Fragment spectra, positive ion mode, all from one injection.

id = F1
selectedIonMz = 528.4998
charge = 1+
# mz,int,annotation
56.9987,41,
57.0427,44,
57.0708,676,C4H9+
59.0614,999,
71.0864,530,C5H11+
85.1019,449,C6H13+
88.1129,85,
92.0837,119,
101.0604,257,C5H9O2+
102.1285,91,
111.0446,110,C6H7O2+
129.0551,286,C6H9O3+
145.0367,59,
147.0650,218,C6H11O4+
311.2588,281,
Interpretation: Ion C32H66NO4+, likely [M+NH4]+ of C32H62O4; structure open. Retention 12.7 min.
Candidates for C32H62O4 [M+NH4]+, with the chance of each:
  bis(11-methyldodecyl) hexanedioate, CC(C)CCCCCCCCCCOC(=O)CCCCC(=O)OCCCCCCCCCCC(C)C: 0.16
  ditridecyl hexanedioate, CCCCCCCCCCCCCOC(=O)CCCCC(=O)OCCCCCCCCCCCCC: 0.12
  not listed: 0.72

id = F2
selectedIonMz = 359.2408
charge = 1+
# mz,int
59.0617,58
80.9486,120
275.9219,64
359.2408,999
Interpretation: Ion formula C17H36NaO6+; adduct and structure open. Another ion of the same compound would help confirm this. Retention 12.1 min.

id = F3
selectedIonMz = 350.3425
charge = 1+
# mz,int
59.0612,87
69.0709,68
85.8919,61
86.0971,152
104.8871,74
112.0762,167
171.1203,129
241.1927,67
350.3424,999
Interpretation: Ion C23H44NO+, likely [M+H]+ of C23H43NO; structure open. Retention 12.8 min.

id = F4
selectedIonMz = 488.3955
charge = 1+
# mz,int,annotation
57.0708,553,C4H9+
92.0835,67,
109.1015,95,C8H13+
127.1122,427,C8H15O+
327.2535,999,C19H35O4+
328.2556,96,
Interpretation: Best ion formula, uncertain: C27H54NO6+. Retention 13.0 min.

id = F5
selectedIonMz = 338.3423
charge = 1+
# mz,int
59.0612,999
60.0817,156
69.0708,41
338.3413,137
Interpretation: Best ion formula, uncertain: C22H44NO+. The call may need more than this one scan. Some main peaks are unassigned, so the spectrum may be mixed. Retention 12.0 min.

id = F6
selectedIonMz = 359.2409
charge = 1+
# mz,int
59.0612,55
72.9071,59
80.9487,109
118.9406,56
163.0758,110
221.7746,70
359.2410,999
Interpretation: Ion formula C17H36NaO6+; adduct and structure open. Another ion of the same compound would help confirm this. Retention 12.3 min.

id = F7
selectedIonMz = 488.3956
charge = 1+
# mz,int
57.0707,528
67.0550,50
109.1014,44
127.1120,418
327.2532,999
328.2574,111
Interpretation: Best ion formula, uncertain: C27H54NO6+. Retention 12.5 min.

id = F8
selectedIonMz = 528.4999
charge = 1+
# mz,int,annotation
57.0708,602,C4H9+
59.0613,999,
71.0864,848,C5H11+
85.1020,431,C6H13+
101.0604,420,C5H9O2+
102.1282,83,
102.8782,76,
111.0448,332,C6H7O2+
129.0550,383,C6H9O3+
147.0654,310,C6H11O4+
154.8947,67,
211.0849,62,
311.2586,341,
316.3926,69,
Interpretation: Ion C32H66NO4+, likely [M+NH4]+ of C32H62O4; structure open. Retention 12.9 min.
Candidates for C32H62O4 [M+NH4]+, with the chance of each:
  bis(11-methyldodecyl) hexanedioate, CC(C)CCCCCCCCCCOC(=O)CCCCC(=O)OCCCCCCCCCCC(C)C: 0.16
  ditridecyl hexanedioate, CCCCCCCCCCCCCOC(=O)CCCCC(=O)OCCCCCCCCCCCCC: 0.12
  not listed: 0.72

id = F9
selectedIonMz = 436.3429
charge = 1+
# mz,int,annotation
71.0864,158,C5H11+
88.1128,116,
92.0842,40,
149.0236,999,C8H5O3+
167.0343,186,C8H7O4+
279.1586,47,
Interpretation: Ion C26H46NO4+, likely [M+NH4]+ of C26H42O4; structure open. Likely class: Benzene and substituted derivatives. Retention 13.0 min.
Candidates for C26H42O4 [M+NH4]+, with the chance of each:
  Dinonyl phthalate, CCCCCCCCCOC(=O)c1ccccc1C(=O)OCCCCCCCCC: 0.11
  Octyl decyl phthalate, CCCCCCCCCCOC(=O)c1ccccc1C(=O)OCCCCCCCC: 0.05
  1-O-heptyl 2-O-undecyl benzene-1,2-dicarboxylate, CCCCCCCCCCCOC(=O)c1ccccc1C(=O)OCCCCCCC: 0.04
  bis(2-ethylheptyl) benzene-1,2-dicarboxylate, CCCCCC(CC)COC(=O)c1ccccc1C(=O)OCC(CC)CCCCC: 0.03
  not listed: 0.77

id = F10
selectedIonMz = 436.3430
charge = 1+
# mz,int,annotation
57.0708,49,C4H9+
71.0864,167,C5H11+
88.1126,152,
149.0237,999,C8H5O3+
167.0345,163,C8H7O4+
Interpretation: Ion C26H46NO4+, likely [M+NH4]+ of C26H42O4; structure open. Retention 12.6 min.
Candidates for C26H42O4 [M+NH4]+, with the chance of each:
  Dinonyl phthalate, CCCCCCCCCOC(=O)c1ccccc1C(=O)OCCCCCCCCC: 0.11
  Octyl decyl phthalate, CCCCCCCCCCOC(=O)c1ccccc1C(=O)OCCCCCCCC: 0.05
  1-O-heptyl 2-O-undecyl benzene-1,2-dicarboxylate, CCCCCCCCCCCOC(=O)c1ccccc1C(=O)OCCCCCCC: 0.04
  bis(2-ethylheptyl) benzene-1,2-dicarboxylate, CCCCCC(CC)COC(=O)c1ccccc1C(=O)OCC(CC)CCCCC: 0.03
  not listed: 0.77

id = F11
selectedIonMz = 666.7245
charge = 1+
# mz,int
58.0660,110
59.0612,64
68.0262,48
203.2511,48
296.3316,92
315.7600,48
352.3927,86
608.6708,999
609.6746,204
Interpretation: Fragments with one fitting formula: 59.0612 C2H7N2+, 58.0660 C3H8N+. Retention 12.1 min.

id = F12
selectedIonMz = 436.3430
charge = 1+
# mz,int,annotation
57.0710,65,C4H9+
71.0863,121,C5H11+
88.1128,104,
149.0236,999,C8H5O3+
167.0341,134,C8H7O4+
Interpretation: Ion C26H46NO4+, likely [M+NH4]+ of C26H42O4; structure open. Retention 12.8 min.
Candidates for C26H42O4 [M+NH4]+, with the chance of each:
  Dinonyl phthalate, CCCCCCCCCOC(=O)c1ccccc1C(=O)OCCCCCCCCC: 0.11
  Octyl decyl phthalate, CCCCCCCCCCOC(=O)c1ccccc1C(=O)OCCCCCCCC: 0.05
  1-O-heptyl 2-O-undecyl benzene-1,2-dicarboxylate, CCCCCCCCCCCOC(=O)c1ccccc1C(=O)OCCCCCCC: 0.04
  bis(2-ethylheptyl) benzene-1,2-dicarboxylate, CCCCCC(CC)COC(=O)c1ccccc1C(=O)OCC(CC)CCCCC: 0.03
  not listed: 0.77

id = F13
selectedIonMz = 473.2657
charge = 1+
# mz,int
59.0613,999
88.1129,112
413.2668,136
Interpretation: Fragments with one fitting formula: 88.1129 C5H14N+, 59.0613 C2H7N2+. Tentative formulas, best first: C26H37N2O6+ (score 0.43, explains 86%). Retention 12.9 min.

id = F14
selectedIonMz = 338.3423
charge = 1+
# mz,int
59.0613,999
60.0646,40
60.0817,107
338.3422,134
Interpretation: Best ion formula, uncertain: C22H44NO+. The call may need more than this one scan. Some main peaks are unassigned, so the spectrum may be mixed. Retention 13.0 min.

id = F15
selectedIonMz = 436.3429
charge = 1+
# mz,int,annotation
57.0709,102,C4H9+
71.0863,178,C5H11+
88.1130,123,
149.0237,999,C8H5O3+
167.0344,165,C8H7O4+
Interpretation: Ion C26H46NO4+, likely [M+NH4]+ of C26H42O4; structure open. Retention 12.3 min.
Candidates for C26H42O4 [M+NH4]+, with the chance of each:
  Dinonyl phthalate, CCCCCCCCCOC(=O)c1ccccc1C(=O)OCCCCCCCCC: 0.11
  Octyl decyl phthalate, CCCCCCCCCCOC(=O)c1ccccc1C(=O)OCCCCCCCC: 0.05
  1-O-heptyl 2-O-undecyl benzene-1,2-dicarboxylate, CCCCCCCCCCCOC(=O)c1ccccc1C(=O)OCCCCCCC: 0.04
  bis(2-ethylheptyl) benzene-1,2-dicarboxylate, CCCCCC(CC)COC(=O)c1ccccc1C(=O)OCC(CC)CCCCC: 0.03
  not listed: 0.77

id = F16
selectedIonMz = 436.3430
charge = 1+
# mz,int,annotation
57.0708,69,C4H9+
71.0863,228,C5H11+
88.1127,65,
149.0235,999,C8H5O3+
167.0340,157,C8H7O4+
Interpretation: Ion C26H46NO4+, likely [M+NH4]+ of C26H42O4; structure open. Retention 11.9 min.
Candidates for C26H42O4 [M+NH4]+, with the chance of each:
  Dinonyl phthalate, CCCCCCCCCOC(=O)c1ccccc1C(=O)OCCCCCCCCC: 0.11
  Octyl decyl phthalate, CCCCCCCCCCOC(=O)c1ccccc1C(=O)OCCCCCCCC: 0.05
  1-O-heptyl 2-O-undecyl benzene-1,2-dicarboxylate, CCCCCCCCCCCOC(=O)c1ccccc1C(=O)OCCCCCCC: 0.04
  bis(2-ethylheptyl) benzene-1,2-dicarboxylate, CCCCCC(CC)COC(=O)c1ccccc1C(=O)OCC(CC)CCCCC: 0.03
  not listed: 0.77

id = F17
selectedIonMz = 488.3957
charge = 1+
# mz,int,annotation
57.0708,630,C4H9+
67.0550,48,C5H7+
109.1017,114,C8H13+
127.1119,453,C8H15O+
327.2532,999,
328.2587,48,
Interpretation: Best ion formula, uncertain: C27H54NO6+. Retention 12.2 min.

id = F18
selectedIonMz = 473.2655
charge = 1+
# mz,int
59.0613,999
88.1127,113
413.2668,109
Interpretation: Fragments with one fitting formula: 88.1127 C5H14N+, 59.0613 C2H7N2+. Retention 12.0 min.

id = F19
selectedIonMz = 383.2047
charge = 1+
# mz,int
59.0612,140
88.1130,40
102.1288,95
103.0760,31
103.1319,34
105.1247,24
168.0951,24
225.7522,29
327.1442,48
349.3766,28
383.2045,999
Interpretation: Ion formula C18H32NaO7+; adduct and structure open. Another ion of the same compound would help confirm this. Retention 12.5 min.

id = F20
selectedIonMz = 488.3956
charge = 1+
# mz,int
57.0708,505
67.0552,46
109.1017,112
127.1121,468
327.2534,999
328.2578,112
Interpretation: Best ion formula, uncertain: C27H54NO6+. Retention 12.3 min.

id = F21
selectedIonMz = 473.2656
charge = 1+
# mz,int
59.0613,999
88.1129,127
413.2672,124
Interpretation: Tentative formulas, best first: C26H37N2O6+ (score 0.58, explains 79%). Assuming C26H37N2O6+: fragment formulas: 88.1129 C5H14N+, 59.0613 C2H7N2+. Retention 12.6 min.

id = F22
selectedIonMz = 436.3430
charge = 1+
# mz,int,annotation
71.0864,163,C5H11+
88.1128,102,
149.0236,999,C8H5O3+
167.0340,191,C8H7O4+
Interpretation: Ion C26H46NO4+, likely [M+NH4]+ of C26H42O4; structure open. Retention 12.2 min.
Candidates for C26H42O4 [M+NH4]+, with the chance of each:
  Dinonyl phthalate, CCCCCCCCCOC(=O)c1ccccc1C(=O)OCCCCCCCCC: 0.11
  Octyl decyl phthalate, CCCCCCCCCCOC(=O)c1ccccc1C(=O)OCCCCCCCC: 0.05
  1-O-heptyl 2-O-undecyl benzene-1,2-dicarboxylate, CCCCCCCCCCCOC(=O)c1ccccc1C(=O)OCCCCCCC: 0.04
  bis(2-ethylheptyl) benzene-1,2-dicarboxylate, CCCCCC(CC)COC(=O)c1ccccc1C(=O)OCC(CC)CCCCC: 0.03
  not listed: 0.77

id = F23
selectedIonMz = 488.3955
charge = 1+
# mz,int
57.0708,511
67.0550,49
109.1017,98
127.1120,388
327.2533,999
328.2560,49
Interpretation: Best ion formula, uncertain: C27H54NO6+. Retention 11.9 min.

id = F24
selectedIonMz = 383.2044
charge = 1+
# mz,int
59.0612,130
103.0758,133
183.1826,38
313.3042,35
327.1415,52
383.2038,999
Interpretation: Best ion formula, uncertain: C18H32NaO7+. A better scan would help confirm this. Retention 11.9 min.

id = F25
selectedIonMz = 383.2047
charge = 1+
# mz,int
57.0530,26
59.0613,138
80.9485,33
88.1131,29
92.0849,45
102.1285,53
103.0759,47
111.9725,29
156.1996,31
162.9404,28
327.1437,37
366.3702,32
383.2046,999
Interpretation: Ion formula C18H32NaO7+; adduct and structure open. Another ion of the same compound would help confirm this. Retention 12.3 min.

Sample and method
Sample origin: Homo sapiens
Method: positive mode (ESI+)
Material: plasma
Extract: chloroform/methanol (2:1)
Study: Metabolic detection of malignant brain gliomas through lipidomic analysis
Keywords: Malignant brain gliomas, Lipidomics
